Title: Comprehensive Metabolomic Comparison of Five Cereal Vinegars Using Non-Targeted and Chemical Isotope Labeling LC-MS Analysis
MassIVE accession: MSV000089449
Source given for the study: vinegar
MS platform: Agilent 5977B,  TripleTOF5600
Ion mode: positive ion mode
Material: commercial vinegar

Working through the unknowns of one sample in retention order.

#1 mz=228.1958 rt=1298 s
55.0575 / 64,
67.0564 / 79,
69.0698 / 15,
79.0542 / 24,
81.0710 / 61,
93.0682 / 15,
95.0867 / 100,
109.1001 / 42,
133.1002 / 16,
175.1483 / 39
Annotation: Ion formula probably C13H26NO2+. The call may need more than this one scan. (p = 0.73).
Peak assignments: 69.0698: C5H9+; 79.0542: C6H7+; 81.0710: C6H9+; 95.0867: C7H11+; 175.1483: C13H19+

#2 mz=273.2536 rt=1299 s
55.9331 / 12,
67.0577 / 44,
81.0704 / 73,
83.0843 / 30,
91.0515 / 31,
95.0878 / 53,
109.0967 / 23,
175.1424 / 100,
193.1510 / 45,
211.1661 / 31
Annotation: No formula scored well. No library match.

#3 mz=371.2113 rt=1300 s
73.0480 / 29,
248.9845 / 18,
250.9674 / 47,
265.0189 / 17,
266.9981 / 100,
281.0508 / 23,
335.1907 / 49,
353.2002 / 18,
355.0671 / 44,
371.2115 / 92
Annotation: Neutral losses: H2O to 353.2002, 2 H2O to 335.1907. No formula scored well. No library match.

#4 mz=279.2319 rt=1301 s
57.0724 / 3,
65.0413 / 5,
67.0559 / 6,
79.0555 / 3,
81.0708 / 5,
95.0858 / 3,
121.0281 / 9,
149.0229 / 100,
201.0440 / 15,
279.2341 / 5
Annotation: Ion formula probably C18H31O2+. Another ion of the same compound would help confirm this. Much of the strong signal is not assigned to this ion.

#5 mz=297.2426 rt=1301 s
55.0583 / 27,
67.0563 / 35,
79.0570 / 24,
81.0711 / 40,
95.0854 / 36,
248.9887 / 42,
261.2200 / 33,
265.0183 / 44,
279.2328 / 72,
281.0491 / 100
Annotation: Ion formula probably C18H33O3+. Much of the strong signal is not assigned to this ion.

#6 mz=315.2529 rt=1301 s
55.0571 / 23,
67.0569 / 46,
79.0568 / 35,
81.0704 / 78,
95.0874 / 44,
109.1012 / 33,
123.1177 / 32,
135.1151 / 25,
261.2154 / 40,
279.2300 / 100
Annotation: Ion formula C18H35O4+; adduct and structure open. This scan alone may not settle the call.

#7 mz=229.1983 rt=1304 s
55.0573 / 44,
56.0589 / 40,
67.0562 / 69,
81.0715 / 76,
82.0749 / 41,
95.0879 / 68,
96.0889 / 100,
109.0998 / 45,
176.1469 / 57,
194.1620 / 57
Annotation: Neutral losses: H2O + NH3 to 194.1620. No formula scored well. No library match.

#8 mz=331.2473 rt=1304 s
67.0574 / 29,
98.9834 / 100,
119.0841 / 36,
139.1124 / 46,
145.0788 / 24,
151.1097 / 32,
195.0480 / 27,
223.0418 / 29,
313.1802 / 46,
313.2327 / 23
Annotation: Ion formula probably C18H35O5+. This scan alone may not settle the call.

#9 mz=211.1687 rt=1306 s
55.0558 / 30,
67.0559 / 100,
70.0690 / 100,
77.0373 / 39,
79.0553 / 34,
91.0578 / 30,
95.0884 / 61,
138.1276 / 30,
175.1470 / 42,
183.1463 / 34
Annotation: Ion formula probably C13H23O2+. This scan alone may not settle the call. Much of the strong signal is not assigned to this ion.

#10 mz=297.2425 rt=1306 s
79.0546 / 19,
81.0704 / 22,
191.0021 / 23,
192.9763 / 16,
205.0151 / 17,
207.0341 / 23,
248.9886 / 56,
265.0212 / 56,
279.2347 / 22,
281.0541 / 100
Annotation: Ion formula C18H33O3+; adduct and structure open. Another ion of the same compound would help confirm this. Much of the strong signal is not assigned to this ion.

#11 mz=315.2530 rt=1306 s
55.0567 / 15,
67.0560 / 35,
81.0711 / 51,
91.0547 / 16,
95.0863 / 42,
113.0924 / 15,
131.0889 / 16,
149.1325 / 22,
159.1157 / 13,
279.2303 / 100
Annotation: Ion C18H35O4+, likely [M+H]+ of C18H34O4; structure open. Likely class: Fatty Acyls. (p = 0.90).
Peak assignments: 81.0711: C6H9+; 91.0547: C7H7+; 95.0863: C7H11+; 149.1325: C11H17+; 279.2303: C18H31O2+

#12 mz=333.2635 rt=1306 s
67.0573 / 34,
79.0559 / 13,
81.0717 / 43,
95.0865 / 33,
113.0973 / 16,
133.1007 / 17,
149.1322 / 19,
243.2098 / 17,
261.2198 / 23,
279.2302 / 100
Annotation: Ion formula probably C18H37O5+. Another ion of the same compound would help confirm this.

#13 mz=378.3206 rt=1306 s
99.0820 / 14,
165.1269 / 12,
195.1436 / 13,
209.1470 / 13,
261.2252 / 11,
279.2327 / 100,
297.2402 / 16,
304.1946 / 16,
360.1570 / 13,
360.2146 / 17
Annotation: Formula candidates: C20H44NO5+ 0.10. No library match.

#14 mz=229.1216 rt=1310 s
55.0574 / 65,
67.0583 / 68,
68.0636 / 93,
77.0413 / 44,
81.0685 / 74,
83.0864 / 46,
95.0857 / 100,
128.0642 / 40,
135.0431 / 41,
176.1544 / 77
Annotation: Ion formula probably C15H17O2+. Much of the strong signal is not assigned to this ion.

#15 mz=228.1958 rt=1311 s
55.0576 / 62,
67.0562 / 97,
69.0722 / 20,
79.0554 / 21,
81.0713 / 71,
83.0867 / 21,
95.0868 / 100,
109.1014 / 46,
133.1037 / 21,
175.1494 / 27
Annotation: Ion formula probably C13H26NO2+. Another ion of the same compound would help confirm this.

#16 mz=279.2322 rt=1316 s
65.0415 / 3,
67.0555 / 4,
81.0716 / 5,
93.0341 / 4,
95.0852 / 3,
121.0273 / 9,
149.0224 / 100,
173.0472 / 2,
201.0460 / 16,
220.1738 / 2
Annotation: Ion formula probably C18H31O2+. Another ion of the same compound would help confirm this. Much of the strong signal is not assigned to this ion.

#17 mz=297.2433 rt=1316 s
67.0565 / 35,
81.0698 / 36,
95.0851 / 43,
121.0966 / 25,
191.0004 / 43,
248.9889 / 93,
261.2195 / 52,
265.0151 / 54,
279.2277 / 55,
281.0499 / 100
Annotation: Ion formula probably C18H33O3+. Much of the strong signal is not assigned to this ion.

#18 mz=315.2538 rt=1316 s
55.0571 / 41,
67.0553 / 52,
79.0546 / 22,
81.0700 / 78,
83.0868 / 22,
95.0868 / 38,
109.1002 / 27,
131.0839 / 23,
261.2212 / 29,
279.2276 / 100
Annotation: Ion formula C18H35O4+; adduct and structure open. (p = 1.00).
Peak assignments: 67.0553: C5H7+; 79.0546: C6H7+; 81.0700: C6H9+; 83.0868: C6H11+; 95.0868: C7H11+; 109.1002: C8H13+; 261.2212: C18H29O+

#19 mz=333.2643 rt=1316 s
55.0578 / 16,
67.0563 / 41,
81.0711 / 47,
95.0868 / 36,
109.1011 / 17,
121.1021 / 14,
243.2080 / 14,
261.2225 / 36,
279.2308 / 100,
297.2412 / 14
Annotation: Small ions: 121.1021 C9H13+, 109.1011 C8H13+, 95.0868 C7H11+, 81.0711 C6H9+. No formula scored well. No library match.

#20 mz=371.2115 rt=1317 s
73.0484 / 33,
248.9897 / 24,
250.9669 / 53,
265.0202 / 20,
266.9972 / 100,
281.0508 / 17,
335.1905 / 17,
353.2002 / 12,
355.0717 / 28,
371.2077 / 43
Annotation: Neutral losses: H2O to 353.2002, 2 H2O to 335.1905. No formula scored well. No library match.

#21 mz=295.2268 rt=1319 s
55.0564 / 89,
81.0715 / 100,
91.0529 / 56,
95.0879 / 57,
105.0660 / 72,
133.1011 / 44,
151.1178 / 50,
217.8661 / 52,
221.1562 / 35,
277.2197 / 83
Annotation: Ion formula C18H31O3+; adduct and structure open. Another ion of the same compound would help confirm this. Much of the strong signal is not assigned to this ion.

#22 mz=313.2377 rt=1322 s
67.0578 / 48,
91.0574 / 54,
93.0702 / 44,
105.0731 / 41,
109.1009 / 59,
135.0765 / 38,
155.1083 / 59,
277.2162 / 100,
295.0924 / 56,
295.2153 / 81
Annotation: Ion formula C18H33O4+; adduct and structure open. Much of the strong signal is not assigned to this ion.

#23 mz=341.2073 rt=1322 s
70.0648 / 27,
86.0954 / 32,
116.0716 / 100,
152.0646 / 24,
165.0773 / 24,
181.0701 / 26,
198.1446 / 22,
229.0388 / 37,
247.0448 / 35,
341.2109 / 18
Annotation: Small ions: 116.0716 C5H10NO2+, 86.0954 C5H12N+, 70.0648 C4H8N+. No formula scored well. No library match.

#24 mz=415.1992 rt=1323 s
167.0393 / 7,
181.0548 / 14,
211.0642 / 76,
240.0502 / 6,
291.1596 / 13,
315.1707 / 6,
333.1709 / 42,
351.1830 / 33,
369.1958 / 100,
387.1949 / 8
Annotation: Neutral losses: CH2O2 to 369.1958, CH2O2 + H2O to 351.1830. Formula candidates: C18H31N4O5S+ 0.10. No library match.

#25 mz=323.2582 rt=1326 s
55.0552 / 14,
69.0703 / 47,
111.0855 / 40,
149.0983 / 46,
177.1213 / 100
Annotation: Small ions: 69.0703 C5H9+, 55.0552 C4H7+. No formula scored well. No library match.

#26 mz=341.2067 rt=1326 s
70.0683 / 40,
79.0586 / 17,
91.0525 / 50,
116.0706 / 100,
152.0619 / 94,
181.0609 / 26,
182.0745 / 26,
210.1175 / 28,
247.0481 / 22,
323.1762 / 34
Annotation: Small ions: 116.0706 C5H10NO2+. No formula scored well. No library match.

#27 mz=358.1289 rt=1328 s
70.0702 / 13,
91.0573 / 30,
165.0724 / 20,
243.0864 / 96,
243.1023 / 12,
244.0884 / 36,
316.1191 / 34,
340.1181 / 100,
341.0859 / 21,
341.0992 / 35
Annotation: Neutral losses: H2O to 340.1181, C2H2O to 316.1191. Formula candidates: C14H25NNaO6S+ 0.39. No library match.

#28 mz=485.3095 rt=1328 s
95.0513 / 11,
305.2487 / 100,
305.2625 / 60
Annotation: Ion formula probably C26H45O8+. (p = 0.54).
Peak assignments: 305.2487: C20H33O2+

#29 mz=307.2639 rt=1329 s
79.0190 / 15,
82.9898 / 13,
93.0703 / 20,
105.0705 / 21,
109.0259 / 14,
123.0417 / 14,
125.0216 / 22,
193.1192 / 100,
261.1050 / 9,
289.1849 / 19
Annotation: Small ions: 105.0705 C8H9+, 93.0703 C7H9+, 79.0190 C5H3O+. No formula scored well. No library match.

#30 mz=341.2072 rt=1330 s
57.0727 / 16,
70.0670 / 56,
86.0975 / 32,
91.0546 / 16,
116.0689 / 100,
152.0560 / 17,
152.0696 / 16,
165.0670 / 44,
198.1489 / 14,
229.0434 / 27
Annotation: Small ions: 91.0546 C7H7+, 86.0975 C5H12N+. No formula scored well. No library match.
